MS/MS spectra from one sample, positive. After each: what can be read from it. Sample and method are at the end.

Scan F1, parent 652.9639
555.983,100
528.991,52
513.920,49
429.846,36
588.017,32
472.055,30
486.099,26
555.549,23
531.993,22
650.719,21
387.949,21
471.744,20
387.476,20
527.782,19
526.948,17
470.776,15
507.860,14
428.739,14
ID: Reads as inorganic or metal-containing ion. Confidence 0.65. Eluted at 2728 s.

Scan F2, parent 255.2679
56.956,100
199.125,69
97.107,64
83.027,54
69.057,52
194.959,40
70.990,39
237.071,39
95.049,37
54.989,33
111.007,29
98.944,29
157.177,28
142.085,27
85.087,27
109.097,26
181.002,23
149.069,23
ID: Formula: undetermined. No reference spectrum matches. Eluted at 2728 s.

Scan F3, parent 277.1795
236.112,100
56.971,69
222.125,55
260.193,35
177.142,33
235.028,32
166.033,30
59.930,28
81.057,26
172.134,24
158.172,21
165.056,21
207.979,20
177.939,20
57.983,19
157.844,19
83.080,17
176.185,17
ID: Best ion formula, uncertain: C17H25O3+. This ion alone may not settle the call. Some main peaks are unassigned, so the spectrum may be mixed. Eluted at 2728 s.

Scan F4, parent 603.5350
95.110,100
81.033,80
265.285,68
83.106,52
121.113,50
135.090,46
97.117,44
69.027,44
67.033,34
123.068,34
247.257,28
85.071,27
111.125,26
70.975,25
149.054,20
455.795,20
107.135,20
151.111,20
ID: Formula: undetermined. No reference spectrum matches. Eluted at 2727 s.

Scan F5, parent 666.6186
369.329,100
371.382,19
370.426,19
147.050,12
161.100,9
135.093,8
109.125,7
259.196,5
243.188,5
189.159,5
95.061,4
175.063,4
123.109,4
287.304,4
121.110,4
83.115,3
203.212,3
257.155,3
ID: Composition C45H80NO2+; not identified further. A better scan would help confirm this. Some main peaks are unassigned, so the spectrum may be mixed. Eluted at 2727 s.

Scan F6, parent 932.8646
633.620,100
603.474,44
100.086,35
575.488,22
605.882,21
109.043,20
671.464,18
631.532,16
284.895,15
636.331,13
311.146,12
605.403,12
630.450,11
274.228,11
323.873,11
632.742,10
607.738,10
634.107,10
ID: Best ion formula, uncertain: C59H114NO6+. Some main peaks are unassigned, so the spectrum may be mixed. Eluted at 2727 s.

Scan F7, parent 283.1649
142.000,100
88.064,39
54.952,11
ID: Best ion formula, uncertain: C14H23N2O4+. A better scan would help confirm this. Confidence 0.72. Eluted at 2726 s.
Candidates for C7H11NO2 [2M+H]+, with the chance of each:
1-morpholin-4-ylprop-2-en-1-one, C=CC(=O)N1CCOCC1, p=24%
not listed, p=76%
Fragment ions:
142.000 = C4H2N2O4+•

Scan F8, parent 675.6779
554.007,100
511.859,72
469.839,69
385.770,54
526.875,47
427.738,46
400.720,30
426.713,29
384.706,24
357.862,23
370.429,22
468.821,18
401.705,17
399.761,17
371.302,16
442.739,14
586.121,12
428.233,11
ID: Reads as inorganic or metal-containing ion. Confidence 0.65. Eluted at 2727 s.

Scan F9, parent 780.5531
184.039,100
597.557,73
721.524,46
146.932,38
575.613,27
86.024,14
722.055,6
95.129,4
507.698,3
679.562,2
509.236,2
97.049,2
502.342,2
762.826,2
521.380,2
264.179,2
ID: Likely the lipid PC 34:2 (C42H80NO8P, [M+Na]+). This ion alone may not settle the call. Confidence 0.81. Eluted at 2726 s.
Fragment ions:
86.024 = C3H4NO2+
184.039 = C11H6NO2+
575.613 = C40H79O+

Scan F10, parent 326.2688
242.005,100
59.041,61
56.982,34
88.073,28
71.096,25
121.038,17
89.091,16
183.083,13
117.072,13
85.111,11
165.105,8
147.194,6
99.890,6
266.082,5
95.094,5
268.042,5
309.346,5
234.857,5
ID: Best ion formula, uncertain: C19H36NO3+. Some main peaks are unassigned, so the spectrum may be mixed. Eluted at 2727 s.

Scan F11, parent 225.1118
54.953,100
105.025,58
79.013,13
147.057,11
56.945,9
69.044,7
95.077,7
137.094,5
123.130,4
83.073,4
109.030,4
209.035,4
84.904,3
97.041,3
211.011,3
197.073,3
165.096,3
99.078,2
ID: Composition C12H17O4+; not identified further. A better scan would help confirm this. Eluted at 2728 s.

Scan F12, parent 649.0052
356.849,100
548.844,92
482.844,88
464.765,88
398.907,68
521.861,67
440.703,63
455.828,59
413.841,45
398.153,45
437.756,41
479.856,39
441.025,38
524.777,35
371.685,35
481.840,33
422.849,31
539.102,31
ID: Reads as inorganic or metal-containing ion. Confidence 0.65. Eluted at 2728 s.

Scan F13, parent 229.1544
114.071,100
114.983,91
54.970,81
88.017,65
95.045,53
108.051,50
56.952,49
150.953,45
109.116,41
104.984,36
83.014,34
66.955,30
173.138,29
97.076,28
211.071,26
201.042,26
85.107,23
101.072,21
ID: Best ion formula, uncertain: C11H21N2O3+. A better scan would help confirm this. Eluted at 2726 s.

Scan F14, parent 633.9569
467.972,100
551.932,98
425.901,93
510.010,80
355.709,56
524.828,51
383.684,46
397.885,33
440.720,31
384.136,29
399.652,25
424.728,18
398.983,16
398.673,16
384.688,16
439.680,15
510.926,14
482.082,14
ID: Reads as inorganic or metal-containing ion. Confidence 0.65. Eluted at 2727 s.

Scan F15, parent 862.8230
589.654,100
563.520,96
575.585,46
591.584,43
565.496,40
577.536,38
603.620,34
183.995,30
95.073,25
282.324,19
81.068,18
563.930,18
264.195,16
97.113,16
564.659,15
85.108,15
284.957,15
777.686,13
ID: Best ion formula, uncertain: C55H108NO5+. Some main peaks are unassigned, so the spectrum may be mixed. Eluted at 2727 s.

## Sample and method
Sample origin: Homo sapiens
MS platform: Orbitrap Eclipse
Material: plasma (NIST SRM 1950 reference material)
Method: MS/MS in quadrupole linear ion trap
Dataset: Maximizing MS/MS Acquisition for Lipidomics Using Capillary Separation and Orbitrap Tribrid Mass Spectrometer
